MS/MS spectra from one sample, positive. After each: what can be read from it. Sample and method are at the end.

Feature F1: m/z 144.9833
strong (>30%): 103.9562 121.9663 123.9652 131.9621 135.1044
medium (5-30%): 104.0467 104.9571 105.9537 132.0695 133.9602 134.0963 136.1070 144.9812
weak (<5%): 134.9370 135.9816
Likely inorganic or metal-containing ion. Observed at 868 s.

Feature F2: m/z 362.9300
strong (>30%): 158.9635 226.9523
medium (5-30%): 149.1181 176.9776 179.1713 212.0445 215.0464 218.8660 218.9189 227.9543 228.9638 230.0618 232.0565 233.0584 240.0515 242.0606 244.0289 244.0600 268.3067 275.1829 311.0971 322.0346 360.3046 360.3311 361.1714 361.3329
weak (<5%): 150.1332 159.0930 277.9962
Likely inorganic or metal-containing ion. A better scan would help confirm this. Observed at 869 s.

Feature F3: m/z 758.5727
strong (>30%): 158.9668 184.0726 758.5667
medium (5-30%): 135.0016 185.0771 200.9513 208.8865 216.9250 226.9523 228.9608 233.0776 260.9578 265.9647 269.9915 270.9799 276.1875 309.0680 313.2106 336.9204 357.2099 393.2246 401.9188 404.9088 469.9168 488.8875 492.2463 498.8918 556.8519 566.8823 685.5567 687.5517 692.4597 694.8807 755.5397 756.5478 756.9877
C42H81NO8P+; most likely C42H80NO8P as [M+H]+. No structure assigned. Observed at 870 s.

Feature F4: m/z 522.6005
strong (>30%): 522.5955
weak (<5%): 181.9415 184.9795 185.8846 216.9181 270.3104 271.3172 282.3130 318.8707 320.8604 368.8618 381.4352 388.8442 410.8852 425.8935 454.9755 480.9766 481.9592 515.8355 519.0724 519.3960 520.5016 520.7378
Likely inorganic or metal-containing ion. Observed at 870 s.

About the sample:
Sample origin: Actinomyces naeslundii
Instrument: maXis
Material: bacterial culture extract
Medium: SHI medium
Title: Actinomyces naeslundi oral isolate
